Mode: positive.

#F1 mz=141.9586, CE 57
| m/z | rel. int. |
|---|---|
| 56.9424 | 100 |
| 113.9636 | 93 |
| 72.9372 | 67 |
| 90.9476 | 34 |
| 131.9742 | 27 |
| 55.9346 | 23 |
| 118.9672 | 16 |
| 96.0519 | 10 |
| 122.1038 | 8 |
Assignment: Likely inorganic or metal-containing ion. Confidence 0.80. Eluted at 9.2 min.

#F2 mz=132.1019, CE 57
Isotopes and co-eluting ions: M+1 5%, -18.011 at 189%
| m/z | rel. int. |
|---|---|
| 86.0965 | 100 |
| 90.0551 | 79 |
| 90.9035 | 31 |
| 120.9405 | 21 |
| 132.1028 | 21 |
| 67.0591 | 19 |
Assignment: Ion C6H14NO2+, likely [M+H]+ of C6H13NO2; structure open. Likely class: Carboxylic acids and derivatives. Confidence 0.78. Eluted at 9.3 min.
Peaks: 86.0965: C5H12N+ (loss of CH2O2) | 90.0551: C3H8NO2+ (loss of C3H6) | 132.1028: precursor
Structure candidates for C6H13NO2 [M+H]+, most likely first: 2-[methyl(propan-2-yl)amino]acetic acid, CC(C)N(C)CC(=O)O: 12% | 2-(propan-2-ylamino)propanoic acid, CC(C)NC(C)C(=O)O: 3% | none of these: 85%

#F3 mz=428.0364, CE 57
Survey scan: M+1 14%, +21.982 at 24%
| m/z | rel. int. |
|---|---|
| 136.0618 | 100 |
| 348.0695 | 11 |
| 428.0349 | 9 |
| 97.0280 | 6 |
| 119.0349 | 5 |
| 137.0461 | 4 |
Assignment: [M+H]+ of C10H15N5O10P2; best candidate, uncertain: Adenosine 5'-diphosphate, Nc1ncnc2c1ncn2C1OC(COP(=O)(O)OP(=O)(O)O)C(O)C1O. Likely class: Purine nucleotides. Confidence 0.69. Eluted at 9.3 min.
Peaks: 97.0280: C5H5O2+ | 119.0349: C5H3N4+ | 136.0618: C5H6N5+ | 348.0695: C10H15N5O7P+ (loss of HPO3) | 428.0349: precursor
Structure candidates for C10H15N5O10P2 [M+H]+, most likely first: Adenosine 5'-diphosphate, Nc1ncnc2c1ncn2C1OC(COP(=O)(O)OP(=O)(O)O)C(O)C1O: 69% | Adenosine 3',5'-diphosphate, Nc1ncnc2c1ncn2C1OC(COP(=O)(O)O)C(OP(=O)(O)O)C1O: 5% | none of these: 26%

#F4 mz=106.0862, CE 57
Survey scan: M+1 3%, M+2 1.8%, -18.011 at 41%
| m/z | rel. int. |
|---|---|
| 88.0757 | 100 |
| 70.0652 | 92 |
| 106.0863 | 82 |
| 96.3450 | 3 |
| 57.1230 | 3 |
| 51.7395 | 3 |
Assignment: [M+H]+ of C4H11NO2, probably Diethanolamine, OCCNCCO. Likely class: Organonitrogen compounds. Confidence 0.87. Eluted at 9.3 min.
Peaks: 70.0652: C4H8N+ (loss of 2 H2O) | 88.0757: C4H10NO+ (loss of H2O) | 106.0863: precursor
Structure candidates for C4H11NO2 [M+H]+, most likely first: Diethanolamine, OCCNCCO: 87% | none of these: 13%

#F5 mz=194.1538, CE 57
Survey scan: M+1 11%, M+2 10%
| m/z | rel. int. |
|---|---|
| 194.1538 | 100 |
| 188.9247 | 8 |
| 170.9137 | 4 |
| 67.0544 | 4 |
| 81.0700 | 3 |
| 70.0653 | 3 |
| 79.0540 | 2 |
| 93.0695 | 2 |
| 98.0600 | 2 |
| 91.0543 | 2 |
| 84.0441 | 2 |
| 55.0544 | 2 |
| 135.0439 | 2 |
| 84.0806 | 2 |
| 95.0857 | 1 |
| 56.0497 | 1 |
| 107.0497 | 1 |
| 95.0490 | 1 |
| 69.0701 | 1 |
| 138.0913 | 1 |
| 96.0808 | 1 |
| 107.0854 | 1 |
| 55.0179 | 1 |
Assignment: Ion formula C12H20NO+; adduct and structure open. Confidence 0.99. Eluted at 9.3 min.
Peaks: 55.0179: C3H3O+ | 55.0544: C4H7+ | 56.0497: C3H6N+ | 67.0544: C5H7+ | 69.0701: C5H9+ | 70.0653: C4H8N+ | 79.0540: C6H7+ | 81.0700: C6H9+ | 84.0441: C4H6NO+ | 84.0806: C5H10N+ | 91.0543: C7H7+ | 93.0695: C7H9+ | 95.0490: C6H7O+ (loss of C6H13N) | 95.0857: C7H11+ (loss of C5H9NO) | 96.0808: C6H10N+ (loss of C6H10O) | 98.0600: C5H8NO+ (loss of C7H12) | 107.0497: C7H7O+ (loss of C5H13N) | 107.0854: C8H11+ (loss of C4H9NO) | 138.0913: C8H12NO+ (loss of C4H8) | 194.1538: precursor

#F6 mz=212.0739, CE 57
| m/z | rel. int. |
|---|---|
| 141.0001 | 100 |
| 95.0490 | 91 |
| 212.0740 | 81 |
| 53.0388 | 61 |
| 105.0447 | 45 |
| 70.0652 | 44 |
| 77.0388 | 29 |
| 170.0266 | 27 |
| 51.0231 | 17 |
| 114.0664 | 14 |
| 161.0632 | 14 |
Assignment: [M+H]+ of C10H13NO2S, probably 1-(benzenesulfonyl)pyrrolidine, O=S(=O)(c1ccccc1)N1CCCC1. Likely class: Benzene and substituted derivatives. Confidence 0.77. Eluted at 9.3 min.
Peaks: 51.0231: C4H3+ | 53.0388: C4H5+ | 70.0652: C4H8N+ pyrrolinium (proline/pyrrolidine immonium) | 77.0388: C6H5+ phenyl | 95.0490: C6H7O+ | 141.0001: C6H5O2S+ (*S(=O)(=O)c1ccccc1) | 170.0266: C7H8NO2S+ (loss of C3H6) | 212.0740: precursor
Structure candidates for C10H13NO2S [M+H]+, most likely first: 1-(benzenesulfonyl)pyrrolidine, O=S(=O)(c1ccccc1)N1CCCC1: 77% | none of these: 23%

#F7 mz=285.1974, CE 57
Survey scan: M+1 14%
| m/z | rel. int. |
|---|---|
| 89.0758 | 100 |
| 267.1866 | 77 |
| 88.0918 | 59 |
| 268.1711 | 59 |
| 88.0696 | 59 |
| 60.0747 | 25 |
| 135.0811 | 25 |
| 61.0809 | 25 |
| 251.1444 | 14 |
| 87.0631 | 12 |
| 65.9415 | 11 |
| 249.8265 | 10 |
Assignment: Precursor loses NH3 to 268.1711, H2O to 267.1866. No formula scored well. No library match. Eluted at 9.3 min.

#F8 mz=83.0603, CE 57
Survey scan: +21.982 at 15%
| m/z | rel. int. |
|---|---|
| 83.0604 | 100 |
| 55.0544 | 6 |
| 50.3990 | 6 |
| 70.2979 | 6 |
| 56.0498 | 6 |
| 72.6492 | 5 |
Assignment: Ion formula C4H7N2+; adduct and structure open. Possibly formed in the source. Eluted at 9.3 min.

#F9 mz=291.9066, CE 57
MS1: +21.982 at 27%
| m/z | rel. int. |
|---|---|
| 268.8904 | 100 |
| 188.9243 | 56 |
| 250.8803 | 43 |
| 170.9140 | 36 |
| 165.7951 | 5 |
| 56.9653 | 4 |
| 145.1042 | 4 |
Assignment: Likely inorganic or metal-containing ion. Confidence 0.80. Eluted at 9.4 min.

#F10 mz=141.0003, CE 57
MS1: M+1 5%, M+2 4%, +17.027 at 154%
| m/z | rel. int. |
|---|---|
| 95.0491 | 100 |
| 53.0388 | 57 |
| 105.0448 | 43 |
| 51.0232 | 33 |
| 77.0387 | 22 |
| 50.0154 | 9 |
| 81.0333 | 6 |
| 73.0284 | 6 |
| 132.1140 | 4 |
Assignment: Ion formula C6H5O2S+; adduct and structure open. Possibly formed in the source. Some main peaks are unassigned, so the spectrum may be mixed. Eluted at 9.4 min.

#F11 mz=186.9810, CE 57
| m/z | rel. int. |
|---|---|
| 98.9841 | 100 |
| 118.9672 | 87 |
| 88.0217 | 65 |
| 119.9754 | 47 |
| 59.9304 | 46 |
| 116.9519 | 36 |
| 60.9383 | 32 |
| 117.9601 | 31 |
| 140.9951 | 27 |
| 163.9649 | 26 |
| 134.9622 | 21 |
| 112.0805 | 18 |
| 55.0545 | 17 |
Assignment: Likely inorganic or metal-containing ion. Confidence 0.80. Eluted at 9.4 min.

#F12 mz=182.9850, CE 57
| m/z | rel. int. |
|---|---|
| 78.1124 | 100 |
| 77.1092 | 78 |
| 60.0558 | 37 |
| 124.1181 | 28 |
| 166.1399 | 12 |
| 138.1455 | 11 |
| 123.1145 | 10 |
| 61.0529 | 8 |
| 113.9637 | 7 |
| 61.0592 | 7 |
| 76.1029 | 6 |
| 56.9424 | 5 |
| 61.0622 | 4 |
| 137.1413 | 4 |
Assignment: Likely inorganic or metal-containing ion. A better scan would help confirm this. Confidence 0.78. The spectrum may be mixed. Eluted at 9.5 min.

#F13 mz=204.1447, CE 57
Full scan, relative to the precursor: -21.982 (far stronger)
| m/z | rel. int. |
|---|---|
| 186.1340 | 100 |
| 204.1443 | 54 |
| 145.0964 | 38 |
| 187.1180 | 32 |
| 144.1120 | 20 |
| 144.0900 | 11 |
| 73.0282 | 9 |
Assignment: Precursor loses NH3 to 187.1180, H2O to 186.1340. No formula scored well. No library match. Eluted at 9.5 min.

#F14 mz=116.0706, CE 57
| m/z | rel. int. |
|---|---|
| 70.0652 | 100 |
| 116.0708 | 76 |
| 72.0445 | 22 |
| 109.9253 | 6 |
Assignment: Ion C5H10NO2+, likely [M+H]+ of C5H9NO2; structure open. Likely class: Carboxylic acids and derivatives. Confidence 0.81. Eluted at 9.6 min.
Peaks: 70.0652: C4H8N+ (loss of CH2O2) | 72.0445: C3H6NO+ (loss of C2H4O) | 116.0708: precursor
Structure candidates for C5H9NO2 [M+H]+, most likely first: Proline, O=C(O)C1CCCN1: 17% | none of these: 83%

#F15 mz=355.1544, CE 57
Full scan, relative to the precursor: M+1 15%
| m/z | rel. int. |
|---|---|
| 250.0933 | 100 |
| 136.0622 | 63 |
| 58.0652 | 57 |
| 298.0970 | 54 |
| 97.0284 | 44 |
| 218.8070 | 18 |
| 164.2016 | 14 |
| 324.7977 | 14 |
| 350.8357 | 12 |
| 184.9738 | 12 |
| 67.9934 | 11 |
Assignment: [M]+ of C14H23N6O3S, probably S-Adenosylmethioninamine, C[S+](CCCN)CC1OC(n2cnc3c(N)ncnc32)C(O)C1O. Likely class: 5'-deoxyribonucleosides. Confidence 0.80. Eluted at 9.6 min.
Peaks: 58.0652: C3H8N+ | 97.0284: C5H5O2+ | 136.0622: C5H6N5+ protonated adenine | 250.0933: C10H12N5O3+ (*CC1OC(n2cnc3c(N)ncnc32)C(O)C1O) | 298.0970: C11H16N5O3S+ (loss of C3H7N)
Structure candidates for C14H23N6O3S [M]+, most likely first: S-Adenosylmethioninamine, C[S+](CCCN)CC1OC(n2cnc3c(N)ncnc32)C(O)C1O: 80% | none of these: 20%

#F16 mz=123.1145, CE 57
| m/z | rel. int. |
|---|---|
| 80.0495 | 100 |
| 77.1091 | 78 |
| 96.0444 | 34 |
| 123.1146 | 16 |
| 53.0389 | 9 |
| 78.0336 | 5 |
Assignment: Precursor loses CH2O2 to 77.1091. No formula scored well. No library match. The spectrum may be mixed. Eluted at 9.6 min.

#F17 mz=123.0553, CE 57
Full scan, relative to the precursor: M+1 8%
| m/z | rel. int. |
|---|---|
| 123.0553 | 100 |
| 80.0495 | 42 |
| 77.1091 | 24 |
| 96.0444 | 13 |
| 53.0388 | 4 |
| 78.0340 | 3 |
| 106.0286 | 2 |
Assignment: Likely Nicotinamide, NC(=O)c1cccnc1 or a close isomer (C6H6N2O, [M+H]+). Likely class: Pyridines and derivatives. Confidence 0.72. Eluted at 9.6 min.
Peaks: 53.0388: C4H5+ (loss of C2H2N2O) | 78.0340: C5H4N+ (loss of CH3NO) | 80.0495: C5H6N+ (loss of HNCO) | 96.0444: C5H6NO+ (loss of HCN) | 123.0553: precursor
Structure candidates for C6H6N2O [M+H]+, most likely first: Nicotinamide, NC(=O)c1cccnc1: 43% | none of these: 57%

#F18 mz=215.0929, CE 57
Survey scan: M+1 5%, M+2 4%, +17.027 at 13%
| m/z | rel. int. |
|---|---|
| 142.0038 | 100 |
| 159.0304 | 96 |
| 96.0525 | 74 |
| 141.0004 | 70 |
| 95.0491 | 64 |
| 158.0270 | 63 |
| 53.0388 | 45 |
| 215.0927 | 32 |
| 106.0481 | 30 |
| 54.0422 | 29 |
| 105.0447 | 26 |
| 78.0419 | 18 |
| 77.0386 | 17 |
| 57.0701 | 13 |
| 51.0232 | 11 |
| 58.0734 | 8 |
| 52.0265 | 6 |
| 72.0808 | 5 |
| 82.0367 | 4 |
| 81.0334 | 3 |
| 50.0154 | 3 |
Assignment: Precursor loses C4H8 to 159.0304. Small ions: 105.0447 C6H5N2+, 95.0491 C6H7O+, 77.0386 C6H5+, 72.0808 C4H10N+, 57.0701 C4H9+, 53.0388 C4H5+, 51.0232 C4H3+. No formula scored well. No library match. Eluted at 9.7 min.

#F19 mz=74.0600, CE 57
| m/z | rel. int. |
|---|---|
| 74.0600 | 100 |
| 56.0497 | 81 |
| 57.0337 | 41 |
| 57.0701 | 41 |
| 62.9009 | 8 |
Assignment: [M+H]+ of C3H7NO; best candidate, uncertain: Aminoacetone, CC(=O)CN. Confidence 0.50. The spectrum may be mixed. Eluted at 9.7 min.
Peaks: 56.0497: C3H6N+ (loss of H2O) | 57.0337: C3H5O+ (loss of NH3) | 74.0600: precursor
Structure candidates for C3H7NO [M+H]+, most likely first: Aminoacetone, CC(=O)CN: 50% | none of these: 50%

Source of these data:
Acquired on: Thermo Q Exactive HF hybrid Orbitrap
Study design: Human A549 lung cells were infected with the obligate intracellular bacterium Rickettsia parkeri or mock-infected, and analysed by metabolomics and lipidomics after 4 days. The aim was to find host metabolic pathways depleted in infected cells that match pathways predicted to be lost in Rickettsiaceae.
This injection: run type: blank
Title: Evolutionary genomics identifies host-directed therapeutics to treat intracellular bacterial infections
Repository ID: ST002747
